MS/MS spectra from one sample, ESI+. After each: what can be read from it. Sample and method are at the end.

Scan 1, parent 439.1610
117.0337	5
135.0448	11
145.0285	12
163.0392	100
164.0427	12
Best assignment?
Likely formula C21H26O10 ([M+H]+, ion C21H27O10+). Confidence 0.78. RT 4.6 min.

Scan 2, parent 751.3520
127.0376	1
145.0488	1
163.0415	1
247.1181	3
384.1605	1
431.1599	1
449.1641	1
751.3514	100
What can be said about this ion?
Best ion formula, uncertain: C36H56NaO15+. This scan alone may not settle the call. Confidence 0.80. RT 4.6 min.
Candidates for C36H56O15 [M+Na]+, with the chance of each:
C=C1C2CCC3C4(C)CC(OC5OC(CO)C(O)C(OC6OC(CO)C(O)C(O)C6O)C5OC(=O)CC(C)C)CC(C(=O)O)C4CCC3(C2)C1O: 21%
C=C1C2CCC3C4(C)CC(OC5OC(CO)C(OC6OC(CO)C(O)C(O)C6O)C(O)C5OC(=O)CC(C)C)CC(C(=O)O)C4CCC3(C2)C1O: 7%
none of these: 72%

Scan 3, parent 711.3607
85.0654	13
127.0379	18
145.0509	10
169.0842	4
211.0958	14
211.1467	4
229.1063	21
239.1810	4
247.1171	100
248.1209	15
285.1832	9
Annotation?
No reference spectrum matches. No confident formula. Fragments with one fitting formula: 145.0509 C7H5N4+, 85.0654 C5H9O+. RT 4.6 min.

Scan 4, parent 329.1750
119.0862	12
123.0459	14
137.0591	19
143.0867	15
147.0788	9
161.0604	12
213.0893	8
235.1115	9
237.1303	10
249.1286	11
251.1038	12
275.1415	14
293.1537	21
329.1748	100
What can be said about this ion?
Main product ions: 293.1537 C20H21O2+, 249.1286 C18H17O+, 161.0604 C10H9O2+, 143.0867 C11H11+, 137.0591 C8H9O2+, 119.0862 C9H11+. Ion formula C20H25O4+; adduct and structure open. RT 4.8 min.

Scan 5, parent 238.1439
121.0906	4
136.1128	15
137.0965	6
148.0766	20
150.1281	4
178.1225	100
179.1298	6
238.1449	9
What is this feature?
Assigned ions: 178.1225 C11H16NO+, 150.1281 C10H16N+, 148.0766 C9H10NO+, 137.0965 C9H13O+, 136.1128 C9H14N+. Likely formula C13H19NO3 ([M+H]+, ion C13H20NO3+). Confidence 0.85. RT 5.4 min.

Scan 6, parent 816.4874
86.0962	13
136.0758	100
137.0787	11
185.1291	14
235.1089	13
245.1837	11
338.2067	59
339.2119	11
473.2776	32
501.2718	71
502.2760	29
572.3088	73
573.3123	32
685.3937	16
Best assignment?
Main product ions: 685.3937 C35H53N6O8+, 572.3088 C29H42N5O7+, 473.2776 C25H37N4O5+, 185.1291 C9H17N2O2+, 136.0758 C8H10NO+, 86.0962 C5H12N+. Likely formula C41H65N7O10 ([M+H]+, ion C41H66N7O10+). Confidence 0.75. RT 5.5 min.

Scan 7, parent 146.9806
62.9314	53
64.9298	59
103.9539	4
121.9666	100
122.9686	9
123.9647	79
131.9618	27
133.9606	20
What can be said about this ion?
Reads as inorganic or metal-containing ion. Confidence 0.80. RT 11.3 min.

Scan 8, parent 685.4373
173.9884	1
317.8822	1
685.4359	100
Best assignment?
Ion formula C42H63NaO4P+; adduct and structure open. This ion alone may not settle the call. RT 11.8 min.

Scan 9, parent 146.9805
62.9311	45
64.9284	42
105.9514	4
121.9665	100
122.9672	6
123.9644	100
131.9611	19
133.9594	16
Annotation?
Reads as inorganic or metal-containing ion. Confidence 0.80. RT 11.8 min.

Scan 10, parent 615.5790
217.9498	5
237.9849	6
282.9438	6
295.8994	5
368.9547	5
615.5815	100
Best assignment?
Reads as inorganic or metal-containing ion. Confidence 0.65. RT 11.9 min.

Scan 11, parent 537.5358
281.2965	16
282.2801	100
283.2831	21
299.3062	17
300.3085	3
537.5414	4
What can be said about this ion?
Fragments: 299.3062 C18H39N2O+, 282.2801 C18H36NO+, 281.2965 C18H37N2+. Tentatively N-[2-(hexadecanoylamino)ethyl]hexadecanamide, CCCCCCCCCCCCCCCC(=O)NCCNC(=O)CCCCCCCCCCCCCCC or a related isomer (C34H68N2O2, [M+H]+). Likely class: Fatty Acyls. Confidence 0.68. RT 12.0 min.
Candidates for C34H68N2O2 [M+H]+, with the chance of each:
N-[2-(hexadecanoylamino)ethyl]hexadecanamide, CCCCCCCCCCCCCCCC(=O)NCCNC(=O)CCCCCCCCCCCCCCC: 68%
none of these: 32%

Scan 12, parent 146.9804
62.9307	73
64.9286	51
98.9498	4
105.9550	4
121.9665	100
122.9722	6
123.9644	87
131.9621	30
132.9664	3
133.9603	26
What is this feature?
Reads as inorganic or metal-containing ion. Confidence 0.80. RT 12.4 min.

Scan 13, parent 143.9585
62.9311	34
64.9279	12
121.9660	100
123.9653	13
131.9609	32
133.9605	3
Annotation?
Reads as inorganic or metal-containing ion. Confidence 0.80. RT 12.5 min.

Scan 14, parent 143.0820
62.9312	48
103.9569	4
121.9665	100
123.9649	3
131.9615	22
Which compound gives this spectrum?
Best ion formula, uncertain: C6H11N2O2+. Much of the strong signal is not assigned to this ion. RT 13.1 min.

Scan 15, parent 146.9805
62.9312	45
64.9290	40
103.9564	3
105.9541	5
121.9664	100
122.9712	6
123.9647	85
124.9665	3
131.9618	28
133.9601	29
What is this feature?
Reads as inorganic or metal-containing ion. Confidence 0.80. RT 13.1 min.

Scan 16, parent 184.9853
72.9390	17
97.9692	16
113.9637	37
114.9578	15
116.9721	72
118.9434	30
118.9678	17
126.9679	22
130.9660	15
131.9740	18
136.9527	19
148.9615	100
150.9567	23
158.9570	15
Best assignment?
Reads as inorganic or metal-containing ion. Confidence 0.80. RT 13.3 min.

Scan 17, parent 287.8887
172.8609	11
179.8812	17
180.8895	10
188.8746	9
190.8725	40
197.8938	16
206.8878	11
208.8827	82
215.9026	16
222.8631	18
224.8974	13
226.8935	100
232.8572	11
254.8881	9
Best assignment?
Reads as inorganic or metal-containing ion. Confidence 0.80. RT 13.3 min.

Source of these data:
Sample origin: Coffea arabica
Instrument: maXis
Study design: Coffee products (ground, whole-bean and brewed) were profiled by untargeted LC-MS/MS as part of a food metabolomics class project. The design compares solid coffee extracts with brewed liquid coffee extracts across commercial products.
Coffee form: ground
Method: C18 reverse phase UHPLC, maXis Impact HD, ESI positive
Latitude and longitude as deposited: 32.87 N, 117.23 W
Material: brewed liquid coffee
Extract: ethanol-water (9:1)
Study: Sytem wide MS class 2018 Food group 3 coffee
